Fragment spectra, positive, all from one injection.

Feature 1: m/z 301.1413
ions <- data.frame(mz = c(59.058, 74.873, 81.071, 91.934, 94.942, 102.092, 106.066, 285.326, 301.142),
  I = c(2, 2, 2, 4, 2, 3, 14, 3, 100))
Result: Tentative composition C18H21O4+. Possibly formed in the source. Elutes at 211 s.

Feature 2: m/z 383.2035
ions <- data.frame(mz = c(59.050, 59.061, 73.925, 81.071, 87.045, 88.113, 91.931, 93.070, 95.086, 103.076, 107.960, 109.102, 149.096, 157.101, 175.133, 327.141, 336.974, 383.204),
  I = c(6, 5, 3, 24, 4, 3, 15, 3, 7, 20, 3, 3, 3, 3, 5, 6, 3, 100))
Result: [M+Na]+ of C18H32O7; best candidate, uncertain: Tributyl citrate, CCCCOC(=O)CC(O)(CC(=O)OCCCC)C(=O)OCCCC. This spectrum alone may not be enough to confirm it. Estimated probability 0.53. Elutes at 209 s.
Candidates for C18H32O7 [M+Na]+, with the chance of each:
- Tributyl citrate, CCCCOC(=O)CC(O)(CC(=O)OCCCC)C(=O)OCCCC, p=0.53
- not listed, p=0.47
Annotated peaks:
- 59.050 C3H7O+
- 81.071 C6H9+
- 87.045 C4H7O2+
- 93.070 C7H9+
- 95.086 C7H11+
- 103.076 C5H11O2+
- 109.102 C8H13+
- 149.096 C10H13O+
- 157.101 C12H13+
- 175.133 C9H19O3+
- 327.141 C14H24NaO7+ loss of C4H8
- 383.204 C18H32NaO7+ (precursor)

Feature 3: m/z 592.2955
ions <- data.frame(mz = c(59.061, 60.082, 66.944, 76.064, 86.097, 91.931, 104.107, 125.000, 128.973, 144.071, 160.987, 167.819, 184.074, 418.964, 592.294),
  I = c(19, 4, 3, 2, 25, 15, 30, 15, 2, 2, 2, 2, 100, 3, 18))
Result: Fragments with one fitting formula: 104.107 C5H14NO+, 86.097 C5H12N+, 59.061 C2H7N2+. Commonly read as 104.107 (choline), though other structures fit. Formula: undetermined. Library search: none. Elutes at 219 s.

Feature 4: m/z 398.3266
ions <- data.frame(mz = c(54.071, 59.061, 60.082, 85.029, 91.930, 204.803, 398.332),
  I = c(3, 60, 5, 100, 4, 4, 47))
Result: Fragments with one fitting formula: 85.029 C4H5O2+, 59.061 C2H7N2+. Commonly read as 85.029 (the acylcarnitine marker), though other structures fit. Formula: undetermined. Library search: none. Elutes at 202 s.

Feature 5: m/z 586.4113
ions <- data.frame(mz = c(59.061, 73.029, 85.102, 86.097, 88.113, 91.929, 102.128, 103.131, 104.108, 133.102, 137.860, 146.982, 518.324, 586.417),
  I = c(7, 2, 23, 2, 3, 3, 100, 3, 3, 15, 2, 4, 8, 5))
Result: Fragments with one fitting formula: 133.102 C10H13+, 102.128 C6H16N+, 85.102 C6H13+, 59.061 C2H7N2+. Formula: undetermined. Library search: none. Elutes at 225 s.

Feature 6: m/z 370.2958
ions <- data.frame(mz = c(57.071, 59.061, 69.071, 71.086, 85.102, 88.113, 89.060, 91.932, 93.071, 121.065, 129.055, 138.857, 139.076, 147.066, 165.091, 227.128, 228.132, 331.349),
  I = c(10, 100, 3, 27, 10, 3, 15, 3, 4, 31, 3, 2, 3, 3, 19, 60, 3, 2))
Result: Likely formula C21H36O4 ([M+NH4]+, ion C21H40NO4+). Estimated probability 0.98. Elutes at 215 s.
Candidates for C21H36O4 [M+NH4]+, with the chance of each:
- CCCCCCC(C)(C)c1ccc(OCCOCCOCCO)cc1, p=0.23
- CCCCCC(C)(CC)c1ccc(OCCOCCOCCO)cc1, p=0.04
- not listed, p=0.73
Annotated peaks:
- 57.071 C4H9+
- 71.086 C5H11+
- 85.102 C6H13+
- 121.065 C8H9O+
- 165.091 C10H13O2+
- 227.128 C12H19O4+

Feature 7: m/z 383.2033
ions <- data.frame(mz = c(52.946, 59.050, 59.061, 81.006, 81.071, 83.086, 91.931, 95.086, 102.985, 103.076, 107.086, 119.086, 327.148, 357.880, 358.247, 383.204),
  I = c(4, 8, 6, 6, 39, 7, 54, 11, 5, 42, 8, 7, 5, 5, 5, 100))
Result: Tentative composition C18H32NaO7+. This scan alone may not settle the call. Estimated probability 0.79. Elutes at 229 s.
Annotated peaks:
- 59.050 C3H7O+
- 81.071 C6H9+
- 83.086 C6H11+
- 95.086 C7H11+
- 103.076 C5H11O2+
- 107.086 C8H11+
- 119.086 C9H11+
- 383.204 C18H32NaO7+ (precursor)

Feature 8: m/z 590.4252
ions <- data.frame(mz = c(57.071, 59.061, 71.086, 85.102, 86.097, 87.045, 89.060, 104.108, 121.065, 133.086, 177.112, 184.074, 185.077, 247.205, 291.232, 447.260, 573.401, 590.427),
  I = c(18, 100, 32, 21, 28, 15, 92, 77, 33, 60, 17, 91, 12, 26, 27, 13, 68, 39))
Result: Precursor loses NH3 to 573.401. Fragments with one fitting formula: 104.108 C5H14NO+, 89.060 C4H9O2+, 87.045 C4H7O2+, 86.097 C5H12N+, 85.102 C6H13+, 71.086 C5H11+, 59.061 C2H7N2+, 57.071 C4H9+. Commonly read as 104.108 (choline), 89.060 (polyethylene glycol unit), though other structures fit. Formula: undetermined. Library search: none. Elutes at 209 s.

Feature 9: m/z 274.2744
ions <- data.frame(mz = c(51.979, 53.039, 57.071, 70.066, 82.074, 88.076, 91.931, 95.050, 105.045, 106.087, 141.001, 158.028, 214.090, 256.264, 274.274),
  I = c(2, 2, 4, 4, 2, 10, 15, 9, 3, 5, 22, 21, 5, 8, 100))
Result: Ion formula C16H36NO2+; adduct and structure open. Elutes at 224 s.

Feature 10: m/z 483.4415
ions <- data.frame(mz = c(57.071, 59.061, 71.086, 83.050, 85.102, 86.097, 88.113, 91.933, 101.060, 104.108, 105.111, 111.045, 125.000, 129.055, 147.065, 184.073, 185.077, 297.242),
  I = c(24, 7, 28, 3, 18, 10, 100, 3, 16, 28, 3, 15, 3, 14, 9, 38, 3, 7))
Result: Fragments with one fitting formula: 104.108 C5H14NO+, 88.113 C5H14N+, 86.097 C5H12N+, 85.102 C6H13+, 71.086 C5H11+, 59.061 C2H7N2+, 57.071 C4H9+. Commonly read as 104.108 (choline), though other structures fit. Formula: undetermined. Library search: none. Elutes at 215 s.

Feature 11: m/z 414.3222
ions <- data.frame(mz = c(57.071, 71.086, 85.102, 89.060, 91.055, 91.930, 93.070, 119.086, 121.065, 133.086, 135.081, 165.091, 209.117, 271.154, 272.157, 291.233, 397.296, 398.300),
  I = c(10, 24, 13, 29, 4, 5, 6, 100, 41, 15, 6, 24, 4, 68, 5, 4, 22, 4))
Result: Tentatively nonoxynol 4, CCCCCCCCCc1ccc(OCCOCCOCCOCCO)cc1 or a related isomer (C23H40O5, [M+NH4]+). Estimated probability 0.51. Elutes at 212 s.
Candidates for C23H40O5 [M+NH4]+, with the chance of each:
- CCCCCCC(C)(C)c1ccc(OCCOCCOCCOCCO)cc1, p=0.30
- nonoxynol 4, CCCCCCCCCc1ccc(OCCOCCOCCOCCO)cc1, p=0.19
- not listed, p=0.51
Annotated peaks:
- 57.071 C4H9+
- 71.086 C5H11+
- 85.102 C6H13+
- 93.070 C7H9+
- 119.086 C9H11+
- 121.065 C8H9O+
- 135.081 C9H11O+
- 165.091 C10H13O2+
- 209.117 C12H17O3+
- 271.154 C14H23O5+
- 397.296 C23H41O5+ loss of NH3

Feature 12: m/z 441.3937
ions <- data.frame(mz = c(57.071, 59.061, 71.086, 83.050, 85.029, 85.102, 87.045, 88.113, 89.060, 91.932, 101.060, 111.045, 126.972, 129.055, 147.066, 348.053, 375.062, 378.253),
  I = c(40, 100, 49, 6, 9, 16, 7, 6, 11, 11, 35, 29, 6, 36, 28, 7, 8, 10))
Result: Likely formula C27H52O4 ([M+H]+, ion C27H53O4+). Class: Fatty Acyls. Estimated probability 0.88. Elutes at 203 s.
Candidates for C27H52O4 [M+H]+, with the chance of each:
- CCCCCCCCCCCCCOC(=O)CCCCC(=O)OCCCCCCCC (in silico), p=0.14
- not listed, p=0.86
Annotated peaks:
- 57.071 C4H9+
- 71.086 C5H11+
- 83.050 C5H7O+
- 85.029 C4H5O2+
- 85.102 C6H13+
- 87.045 C4H7O2+
- 101.060 C5H9O2+
- 111.045 C6H7O2+
- 129.055 C6H9O3+
- 147.066 C6H11O4+

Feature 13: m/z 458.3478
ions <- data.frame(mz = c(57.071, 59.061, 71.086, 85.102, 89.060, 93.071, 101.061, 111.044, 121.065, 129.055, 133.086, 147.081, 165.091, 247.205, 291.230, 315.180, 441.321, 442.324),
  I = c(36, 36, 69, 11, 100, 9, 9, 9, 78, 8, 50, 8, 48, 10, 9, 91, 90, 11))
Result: Tentatively CCCCCCC(C)(C)c1ccc(OCCOCCOCCOCCOCCO)cc1 or a related isomer (C25H44O6, [M+NH4]+). Class: Benzene and substituted derivatives. Estimated probability 0.52. Elutes at 202 s.
Candidates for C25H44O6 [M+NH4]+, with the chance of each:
- CCCCCCC(C)(C)c1ccc(OCCOCCOCCOCCOCCO)cc1, p=0.40
- CCCCCCCCCc1ccc(OCCOCCOCCOCCOCCO)cc1, p=0.12
- CCC(C)CCC(CC)c1ccc(OCCOCCOCCOCCOCCO)cc1, p=0.03
- not listed, p=0.45
Annotated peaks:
- 57.071 C4H9+
- 71.086 C5H11+
- 85.102 C6H13+
- 93.071 C7H9+
- 101.061 C5H9O2+
- 111.044 C6H7O2+
- 121.065 C8H9O+
- 129.055 C6H9O3+
- 147.081 C10H11O+
- 165.091 C10H13O2+
- 247.205 C17H27O+
- 315.180 C16H27O6+
- 441.321 C25H45O6+ loss of NH3

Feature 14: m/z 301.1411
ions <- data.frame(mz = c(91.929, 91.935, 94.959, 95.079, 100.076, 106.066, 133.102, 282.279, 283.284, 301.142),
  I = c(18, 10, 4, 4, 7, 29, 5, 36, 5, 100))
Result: Fragments with one fitting formula: 133.102 C10H13+, 106.066 C7H8N+. Formula: undetermined. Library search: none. Elutes at 229 s.

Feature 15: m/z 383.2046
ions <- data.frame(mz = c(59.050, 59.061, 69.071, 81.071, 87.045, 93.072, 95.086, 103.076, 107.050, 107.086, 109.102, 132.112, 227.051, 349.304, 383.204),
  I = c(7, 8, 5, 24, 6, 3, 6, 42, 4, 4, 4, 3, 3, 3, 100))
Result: Tentative composition C18H32NaO7+. This spectrum alone may not be enough to confirm it. Estimated probability 0.65. Elutes at 219 s.
Candidates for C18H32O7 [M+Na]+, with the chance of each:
- Tributyl citrate, CCCCOC(=O)CC(O)(CC(=O)OCCCC)C(=O)OCCCC, p=0.37
- tris(2-methylpropyl) 2-hydroxypropane-1,2,3-tricarboxylate, CC(C)COC(=O)CC(O)(CC(=O)OCC(C)C)C(=O)OCC(C)C, p=0.06
- dibutyl 2-(1-butylperoxyethenyl)-2-hydroxybutanedioate, C=C(OOCCCC)C(O)(CC(=O)OCCCC)C(=O)OCCCC, p=0.05
- not listed, p=0.52
Annotated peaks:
- 59.050 C3H7O+
- 69.071 C5H9+
- 81.071 C6H9+
- 87.045 C4H7O2+
- 95.086 C7H11+
- 103.076 C5H11O2+
- 107.050 C7H7O+
- 107.086 C8H11+
- 109.102 C8H13+
- 383.204 C18H32NaO7+ (precursor)

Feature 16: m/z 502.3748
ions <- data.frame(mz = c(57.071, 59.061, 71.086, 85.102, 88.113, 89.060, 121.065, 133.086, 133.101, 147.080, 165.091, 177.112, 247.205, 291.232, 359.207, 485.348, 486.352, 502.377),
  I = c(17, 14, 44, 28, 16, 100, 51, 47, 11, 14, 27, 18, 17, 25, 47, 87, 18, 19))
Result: Tentatively CCCCCCCCCc1ccc(OCCOCCOCCOCCOCCOCCO)cc1 or a related isomer (C27H48O7, [M+NH4]+). Class: Benzene and substituted derivatives. Estimated probability 0.51. Elutes at 214 s.
Candidates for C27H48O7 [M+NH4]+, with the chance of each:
- CCCCCCC(C)(C)c1ccc(OCCOCCOCCOCCOCCOCCO)cc1, p=0.21
- CCCCCCCCCc1ccc(OCCOCCOCCOCCOCCOCCO)cc1, p=0.14
- not listed, p=0.65
Annotated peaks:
- 57.071 C4H9+
- 71.086 C5H11+
- 85.102 C6H13+
- 121.065 C8H9O+
- 133.101 C10H13+
- 147.080 C10H11O+
- 165.091 C10H13O2+
- 247.205 C17H27O+
- 359.207 C18H31O7+
- 485.348 C27H49O7+ loss of NH3
- 502.377 C27H52NO7+ (precursor)

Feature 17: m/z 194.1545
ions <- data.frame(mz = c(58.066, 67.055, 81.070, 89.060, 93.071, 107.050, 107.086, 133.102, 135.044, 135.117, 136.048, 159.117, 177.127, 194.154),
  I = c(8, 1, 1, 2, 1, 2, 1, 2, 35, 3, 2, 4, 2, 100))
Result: Likely formula C12H19NO ([M+H]+, ion C12H20NO+). Elutes at 214 s.

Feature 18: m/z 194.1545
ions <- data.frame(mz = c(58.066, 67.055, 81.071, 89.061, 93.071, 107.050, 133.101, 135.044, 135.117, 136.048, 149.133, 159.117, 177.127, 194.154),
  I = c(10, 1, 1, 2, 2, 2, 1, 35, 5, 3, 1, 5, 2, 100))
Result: Likely formula C12H19NO ([M+H]+, ion C12H20NO+). Elutes at 223 s.

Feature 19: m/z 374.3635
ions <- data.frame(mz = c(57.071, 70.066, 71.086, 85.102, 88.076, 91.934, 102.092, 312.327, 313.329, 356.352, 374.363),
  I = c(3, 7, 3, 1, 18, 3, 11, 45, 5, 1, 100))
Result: Tentatively 2-[hexadecyl-[2-(2-hydroxyethoxy)ethyl]amino]ethanol, CCCCCCCCCCCCCCCCN(CCO)CCOCCO or a related isomer (C22H47NO3, [M+H]+). Estimated probability 0.62. Elutes at 224 s.
Candidates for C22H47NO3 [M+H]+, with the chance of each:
- 2-[hexadecyl-[2-(2-hydroxyethoxy)ethyl]amino]ethanol, CCCCCCCCCCCCCCCCN(CCO)CCOCCO, p=0.62
- not listed, p=0.38
Annotated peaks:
- 57.071 C4H9+
- 70.066 C4H8N+
- 71.086 C5H11+
- 88.076 C4H10NO+
- 102.092 C5H12NO+
- 312.327 C20H42NO+ loss of C2H6O2
- 374.363 C22H48NO3+ (precursor)

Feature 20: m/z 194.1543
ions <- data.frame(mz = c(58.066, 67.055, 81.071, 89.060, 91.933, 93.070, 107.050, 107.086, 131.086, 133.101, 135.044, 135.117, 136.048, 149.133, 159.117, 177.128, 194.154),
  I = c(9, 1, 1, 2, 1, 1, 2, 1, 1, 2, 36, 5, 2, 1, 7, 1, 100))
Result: Likely formula C12H19NO ([M+H]+, ion C12H20NO+). Elutes at 204 s.

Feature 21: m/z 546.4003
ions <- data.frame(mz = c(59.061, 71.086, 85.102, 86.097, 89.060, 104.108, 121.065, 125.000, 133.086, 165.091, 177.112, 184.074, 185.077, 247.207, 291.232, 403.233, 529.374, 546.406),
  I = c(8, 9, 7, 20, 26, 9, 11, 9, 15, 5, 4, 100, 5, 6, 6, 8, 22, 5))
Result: Precursor loses NH3 to 529.374. Fragments with one fitting formula: 104.108 C5H14NO+, 89.060 C4H9O2+, 86.097 C5H12N+, 85.102 C6H13+, 71.086 C5H11+, 59.061 C2H7N2+. Commonly read as 89.060 (polyethylene glycol unit), though other structures fit. Formula: undetermined. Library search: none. Elutes at 212 s.

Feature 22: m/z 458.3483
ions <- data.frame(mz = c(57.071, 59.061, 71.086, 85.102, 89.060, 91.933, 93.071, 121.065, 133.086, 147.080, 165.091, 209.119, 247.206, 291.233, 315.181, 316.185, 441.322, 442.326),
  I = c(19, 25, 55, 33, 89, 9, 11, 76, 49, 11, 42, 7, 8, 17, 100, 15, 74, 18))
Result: Tentatively CCCCCCC(C)(C)c1ccc(OCCOCCOCCOCCOCCO)cc1 or a related isomer (C25H44O6, [M+NH4]+). Class: Benzene and substituted derivatives. Estimated probability 0.52. Elutes at 221 s.
Candidates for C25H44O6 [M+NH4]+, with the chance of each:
- CCCCCCC(C)(C)c1ccc(OCCOCCOCCOCCOCCO)cc1, p=0.40
- CCCCCCCCCc1ccc(OCCOCCOCCOCCOCCO)cc1, p=0.12
- CCC(C)CCC(CC)c1ccc(OCCOCCOCCOCCOCCO)cc1, p=0.03
- not listed, p=0.45
Annotated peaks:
- 57.071 C4H9+
- 71.086 C5H11+
- 85.102 C6H13+
- 93.071 C7H9+
- 121.065 C8H9O+
- 147.080 C10H11O+
- 165.091 C10H13O2+
- 209.119 C12H17O3+
- 247.206 C17H27O+
- 315.181 C16H27O6+
- 441.322 C25H45O6+ loss of NH3

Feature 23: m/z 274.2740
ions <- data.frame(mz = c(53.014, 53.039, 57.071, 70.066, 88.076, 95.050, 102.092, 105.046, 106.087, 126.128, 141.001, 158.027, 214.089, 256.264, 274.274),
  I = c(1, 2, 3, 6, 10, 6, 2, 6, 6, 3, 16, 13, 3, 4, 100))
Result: Ion formula C16H36NO2+; adduct and structure open. Elutes at 202 s.

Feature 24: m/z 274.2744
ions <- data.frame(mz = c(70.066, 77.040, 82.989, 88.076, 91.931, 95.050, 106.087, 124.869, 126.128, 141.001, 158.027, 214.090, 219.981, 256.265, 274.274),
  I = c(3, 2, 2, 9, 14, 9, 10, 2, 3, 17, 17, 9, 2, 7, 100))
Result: Ion formula C16H36NO2+; adduct and structure open. Elutes at 212 s.

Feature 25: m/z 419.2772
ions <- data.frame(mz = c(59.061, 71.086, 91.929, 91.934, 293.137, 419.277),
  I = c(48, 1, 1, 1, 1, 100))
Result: Ion formula C23H40NaO5+; adduct and structure open. This ion alone may not settle the call. Elutes at 217 s.

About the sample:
Organism or sample type: Homo sapiens
Instrument: Q-Exactive
Preparation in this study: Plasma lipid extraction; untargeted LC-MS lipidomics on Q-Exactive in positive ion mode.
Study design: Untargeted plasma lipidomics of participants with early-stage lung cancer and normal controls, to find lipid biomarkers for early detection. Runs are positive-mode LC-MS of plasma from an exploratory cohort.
Clinical group: early-stage lung cancer
Method: positive mode LC-MS, Q-Exactive
Material: plasma
Title: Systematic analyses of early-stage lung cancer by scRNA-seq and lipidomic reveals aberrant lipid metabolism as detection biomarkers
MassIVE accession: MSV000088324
